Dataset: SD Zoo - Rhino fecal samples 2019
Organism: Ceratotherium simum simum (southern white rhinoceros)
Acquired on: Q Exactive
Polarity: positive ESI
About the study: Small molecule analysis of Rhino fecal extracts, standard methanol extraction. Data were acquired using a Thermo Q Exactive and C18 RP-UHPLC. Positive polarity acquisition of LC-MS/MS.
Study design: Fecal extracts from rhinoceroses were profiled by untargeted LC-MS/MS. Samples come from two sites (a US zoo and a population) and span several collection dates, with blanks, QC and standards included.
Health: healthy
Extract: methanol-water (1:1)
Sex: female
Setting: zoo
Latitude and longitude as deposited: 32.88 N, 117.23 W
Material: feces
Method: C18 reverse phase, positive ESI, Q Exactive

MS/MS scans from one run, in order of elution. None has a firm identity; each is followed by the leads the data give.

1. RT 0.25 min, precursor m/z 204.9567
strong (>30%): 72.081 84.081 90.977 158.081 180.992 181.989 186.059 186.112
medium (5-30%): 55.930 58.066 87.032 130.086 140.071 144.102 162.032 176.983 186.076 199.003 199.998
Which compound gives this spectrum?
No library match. Formula: undetermined.

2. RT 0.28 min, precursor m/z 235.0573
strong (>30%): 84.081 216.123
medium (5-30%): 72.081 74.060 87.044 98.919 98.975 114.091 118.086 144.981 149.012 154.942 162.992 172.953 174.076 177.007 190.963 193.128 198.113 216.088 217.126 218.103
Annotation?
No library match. Formula: undetermined. Fragments with one fitting formula: 118.086 C5H12NO2+, 87.044 C4H7O2+, 84.081 C5H10N+, 74.060 C3H8NO+. Commonly read as 84.081 (lysine or pipecolate immonium), though other structures fit.

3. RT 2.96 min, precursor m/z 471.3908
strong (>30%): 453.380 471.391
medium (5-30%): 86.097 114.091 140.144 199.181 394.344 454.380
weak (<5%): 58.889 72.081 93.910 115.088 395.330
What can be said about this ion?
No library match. Candidate ion formulas, none certain: C25H51N4O4+, score 0.84. The first would be C25H50N4O4 as [M+H]+. Losses from the precursor: H2O to 453.380. Fragments with one fitting formula: 140.144 C9H18N+, 114.091 C6H12NO+, 86.097 C5H12N+, 72.081 C4H10N+. Commonly read as 86.097 (leucine or isoleucine immonium), though other structures fit.

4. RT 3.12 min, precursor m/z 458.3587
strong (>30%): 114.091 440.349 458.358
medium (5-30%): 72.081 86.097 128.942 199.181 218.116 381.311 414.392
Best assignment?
Best ion formula, uncertain: C24H48N3O5+. Confidence 0.51.

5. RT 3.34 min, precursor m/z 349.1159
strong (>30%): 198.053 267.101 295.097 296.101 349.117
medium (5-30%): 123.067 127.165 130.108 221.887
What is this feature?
C18H18N2NaO4+; most likely C18H18N2O4 as [M+Na]+. No structure assigned. Confidence 0.70.
Structure candidates for C18H18N2O4 [M+Na]+, most likely first: scriptaid, O=C(CCCCCN1C(=O)c2cccc3cccc(c23)C1=O)NO 19%; not listed 81%

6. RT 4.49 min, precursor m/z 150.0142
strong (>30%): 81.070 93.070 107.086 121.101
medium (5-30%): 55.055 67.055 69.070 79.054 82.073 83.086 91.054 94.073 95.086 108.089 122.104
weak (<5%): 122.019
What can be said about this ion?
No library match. Formula: undetermined.

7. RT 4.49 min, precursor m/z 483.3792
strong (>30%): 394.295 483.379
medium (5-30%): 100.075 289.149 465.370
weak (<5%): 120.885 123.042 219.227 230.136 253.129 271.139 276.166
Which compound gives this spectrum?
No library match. Candidate ion formulas, none certain: C27H51N2O5+, score 0.96. The first would be C27H50N2O5 as [M+H]+. Losses from the precursor: H2O to 465.370. Fragments with one fitting formula: 100.075 C5H10NO+.

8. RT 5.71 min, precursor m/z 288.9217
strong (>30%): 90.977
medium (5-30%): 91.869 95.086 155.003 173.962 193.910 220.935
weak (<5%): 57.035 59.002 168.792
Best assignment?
Reads as inorganic or metal-containing ion. A better scan would help confirm this. Confidence 0.78.

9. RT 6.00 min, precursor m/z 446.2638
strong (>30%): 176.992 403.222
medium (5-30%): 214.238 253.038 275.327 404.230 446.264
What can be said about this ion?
Tentatively the lipid LPE O-15:1 (C20H42NO6P, [M+Na]+). Confidence 0.83.

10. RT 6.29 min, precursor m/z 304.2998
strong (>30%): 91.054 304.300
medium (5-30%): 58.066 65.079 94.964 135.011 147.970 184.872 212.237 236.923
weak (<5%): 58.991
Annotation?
[M]+ of C21H38N; a weak lead is Benzododecinium, CCCCCCCCCCCC[N+](C)(C)Cc1ccccc1 or something close to it. This spectrum alone may not be enough to confirm it. Confidence 0.60.
Structure candidates for C21H38N [M]+, most likely first: Benzododecinium, CCCCCCCCCCCC[N+](C)(C)Cc1ccccc1 60%; not listed 40%

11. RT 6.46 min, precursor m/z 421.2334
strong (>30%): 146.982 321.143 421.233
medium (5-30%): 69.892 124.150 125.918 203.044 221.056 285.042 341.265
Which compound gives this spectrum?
Main product ions: 221.056 C6H15NaO5P+, 146.982 C2H5NaO4P+. C18H39NaO7P+; most likely C18H39O7P as [M+Na]+. No structure assigned.
